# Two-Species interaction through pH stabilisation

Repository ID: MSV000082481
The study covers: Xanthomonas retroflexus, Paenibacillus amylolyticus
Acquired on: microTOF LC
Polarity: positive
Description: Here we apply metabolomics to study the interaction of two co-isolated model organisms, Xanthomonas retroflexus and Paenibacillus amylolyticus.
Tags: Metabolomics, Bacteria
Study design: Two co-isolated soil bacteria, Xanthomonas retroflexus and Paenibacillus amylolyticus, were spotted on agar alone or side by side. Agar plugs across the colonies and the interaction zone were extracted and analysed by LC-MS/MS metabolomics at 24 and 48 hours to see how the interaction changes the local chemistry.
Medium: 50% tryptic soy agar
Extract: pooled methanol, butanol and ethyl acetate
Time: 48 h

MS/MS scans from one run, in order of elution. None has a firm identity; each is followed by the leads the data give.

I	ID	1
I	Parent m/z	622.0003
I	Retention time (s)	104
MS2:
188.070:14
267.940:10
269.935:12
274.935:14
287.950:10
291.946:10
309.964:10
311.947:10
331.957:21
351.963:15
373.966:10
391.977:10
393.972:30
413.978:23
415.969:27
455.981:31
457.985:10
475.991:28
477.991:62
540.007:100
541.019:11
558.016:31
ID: Likely inorganic or metal-containing ion. A better scan would help confirm this.

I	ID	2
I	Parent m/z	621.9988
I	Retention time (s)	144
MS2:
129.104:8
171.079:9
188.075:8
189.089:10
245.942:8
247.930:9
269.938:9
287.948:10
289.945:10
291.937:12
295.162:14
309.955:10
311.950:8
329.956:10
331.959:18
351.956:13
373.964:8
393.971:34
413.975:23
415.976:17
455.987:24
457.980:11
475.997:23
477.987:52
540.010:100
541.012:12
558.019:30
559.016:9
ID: Likely inorganic or metal-containing ion. A better scan would help confirm this.

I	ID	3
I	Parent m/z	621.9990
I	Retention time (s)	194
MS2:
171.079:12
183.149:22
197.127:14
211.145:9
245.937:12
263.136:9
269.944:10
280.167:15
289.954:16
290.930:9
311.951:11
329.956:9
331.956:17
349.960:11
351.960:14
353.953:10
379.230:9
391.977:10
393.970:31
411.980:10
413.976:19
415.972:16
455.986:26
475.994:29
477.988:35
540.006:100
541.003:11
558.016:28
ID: Likely inorganic or metal-containing ion.

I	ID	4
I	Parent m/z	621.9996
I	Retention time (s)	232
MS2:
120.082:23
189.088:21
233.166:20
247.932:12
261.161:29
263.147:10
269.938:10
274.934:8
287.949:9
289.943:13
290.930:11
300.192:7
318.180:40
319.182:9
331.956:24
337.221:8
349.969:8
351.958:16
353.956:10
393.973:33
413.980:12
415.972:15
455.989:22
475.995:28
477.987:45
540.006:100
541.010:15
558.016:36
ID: Likely inorganic or metal-containing ion. A better scan would help confirm this.

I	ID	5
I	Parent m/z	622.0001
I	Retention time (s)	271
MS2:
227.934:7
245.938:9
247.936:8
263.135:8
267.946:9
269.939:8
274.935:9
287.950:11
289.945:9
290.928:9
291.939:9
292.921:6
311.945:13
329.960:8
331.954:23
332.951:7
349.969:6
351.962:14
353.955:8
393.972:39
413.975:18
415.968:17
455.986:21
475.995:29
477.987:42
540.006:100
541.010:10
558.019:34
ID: Likely inorganic or metal-containing ion. A better scan would help confirm this.

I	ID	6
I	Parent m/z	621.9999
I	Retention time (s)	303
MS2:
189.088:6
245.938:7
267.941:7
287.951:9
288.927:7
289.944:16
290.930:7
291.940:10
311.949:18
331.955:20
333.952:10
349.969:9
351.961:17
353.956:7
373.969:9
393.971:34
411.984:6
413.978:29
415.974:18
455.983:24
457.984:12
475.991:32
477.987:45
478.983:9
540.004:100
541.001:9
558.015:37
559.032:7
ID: Likely inorganic or metal-containing ion. A better scan would help confirm this.

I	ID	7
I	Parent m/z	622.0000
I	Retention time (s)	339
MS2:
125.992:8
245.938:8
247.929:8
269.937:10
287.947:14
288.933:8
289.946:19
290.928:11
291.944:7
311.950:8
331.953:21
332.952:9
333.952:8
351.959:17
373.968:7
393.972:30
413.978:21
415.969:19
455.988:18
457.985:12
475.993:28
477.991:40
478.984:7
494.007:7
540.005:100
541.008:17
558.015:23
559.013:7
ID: Likely inorganic or metal-containing ion.

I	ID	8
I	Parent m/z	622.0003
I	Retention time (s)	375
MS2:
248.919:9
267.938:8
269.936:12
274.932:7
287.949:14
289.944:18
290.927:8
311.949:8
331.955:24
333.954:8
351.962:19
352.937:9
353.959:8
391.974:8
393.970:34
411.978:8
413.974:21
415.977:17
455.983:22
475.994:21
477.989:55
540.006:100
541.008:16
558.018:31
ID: Likely inorganic or metal-containing ion. A better scan would help confirm this.

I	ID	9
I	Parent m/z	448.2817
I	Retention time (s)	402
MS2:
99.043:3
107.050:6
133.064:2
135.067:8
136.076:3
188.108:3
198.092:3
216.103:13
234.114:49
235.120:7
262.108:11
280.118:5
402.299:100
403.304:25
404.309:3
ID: Ion formula probably C22H43NO6P+. This ion alone may not settle the call.

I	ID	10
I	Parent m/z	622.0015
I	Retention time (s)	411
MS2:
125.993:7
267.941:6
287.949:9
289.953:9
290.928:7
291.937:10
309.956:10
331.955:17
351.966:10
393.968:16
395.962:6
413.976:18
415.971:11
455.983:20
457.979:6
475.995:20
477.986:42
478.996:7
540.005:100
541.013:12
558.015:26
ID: Likely inorganic or metal-containing ion. A better scan would help confirm this.

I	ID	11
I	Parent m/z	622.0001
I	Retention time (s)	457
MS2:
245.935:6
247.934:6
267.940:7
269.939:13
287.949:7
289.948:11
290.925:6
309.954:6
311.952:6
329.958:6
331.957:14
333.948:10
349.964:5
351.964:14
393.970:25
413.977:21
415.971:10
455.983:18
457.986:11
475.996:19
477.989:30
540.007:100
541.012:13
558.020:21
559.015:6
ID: Likely inorganic or metal-containing ion. A better scan would help confirm this.

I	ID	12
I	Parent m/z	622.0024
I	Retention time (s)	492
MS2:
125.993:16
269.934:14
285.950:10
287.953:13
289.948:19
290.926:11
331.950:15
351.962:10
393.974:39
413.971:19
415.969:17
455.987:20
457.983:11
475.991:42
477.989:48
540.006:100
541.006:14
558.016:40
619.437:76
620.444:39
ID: Likely inorganic or metal-containing ion. A better scan would help confirm this.

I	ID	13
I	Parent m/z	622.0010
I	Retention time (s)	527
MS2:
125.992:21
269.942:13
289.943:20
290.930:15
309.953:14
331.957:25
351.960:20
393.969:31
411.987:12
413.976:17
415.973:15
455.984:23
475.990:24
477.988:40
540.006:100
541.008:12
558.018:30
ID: Likely inorganic or metal-containing ion. A better scan would help confirm this.

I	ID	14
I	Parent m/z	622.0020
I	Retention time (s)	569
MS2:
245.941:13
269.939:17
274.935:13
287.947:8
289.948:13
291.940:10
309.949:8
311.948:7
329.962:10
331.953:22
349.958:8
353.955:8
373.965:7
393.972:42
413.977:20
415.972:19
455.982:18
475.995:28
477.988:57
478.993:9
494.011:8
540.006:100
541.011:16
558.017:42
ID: Likely inorganic or metal-containing ion. A better scan would help confirm this.

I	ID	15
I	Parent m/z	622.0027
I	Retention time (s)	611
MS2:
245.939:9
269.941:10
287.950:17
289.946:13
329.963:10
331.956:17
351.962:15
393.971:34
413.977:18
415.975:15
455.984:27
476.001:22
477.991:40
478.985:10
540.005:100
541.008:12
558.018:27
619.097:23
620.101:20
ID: Likely inorganic or metal-containing ion. A better scan would help confirm this.

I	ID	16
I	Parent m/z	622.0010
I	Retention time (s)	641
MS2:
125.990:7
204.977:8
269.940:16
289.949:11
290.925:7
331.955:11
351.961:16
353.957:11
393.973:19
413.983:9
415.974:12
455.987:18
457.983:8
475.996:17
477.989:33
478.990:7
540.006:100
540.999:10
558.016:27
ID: Likely inorganic or metal-containing ion. A better scan would help confirm this.

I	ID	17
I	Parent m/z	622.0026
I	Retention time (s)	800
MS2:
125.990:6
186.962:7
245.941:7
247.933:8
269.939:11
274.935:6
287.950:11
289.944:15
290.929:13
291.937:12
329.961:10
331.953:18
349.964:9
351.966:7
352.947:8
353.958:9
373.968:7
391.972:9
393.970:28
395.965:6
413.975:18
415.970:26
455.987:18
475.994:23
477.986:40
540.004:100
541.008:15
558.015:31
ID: Likely inorganic or metal-containing ion. A better scan would help confirm this.

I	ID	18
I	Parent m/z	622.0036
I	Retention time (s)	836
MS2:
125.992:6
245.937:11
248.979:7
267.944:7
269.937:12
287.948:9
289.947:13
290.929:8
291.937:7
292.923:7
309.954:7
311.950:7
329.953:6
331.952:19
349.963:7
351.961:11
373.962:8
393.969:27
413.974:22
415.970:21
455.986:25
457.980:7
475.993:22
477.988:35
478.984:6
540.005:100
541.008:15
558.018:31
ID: Likely inorganic or metal-containing ion. A better scan would help confirm this.
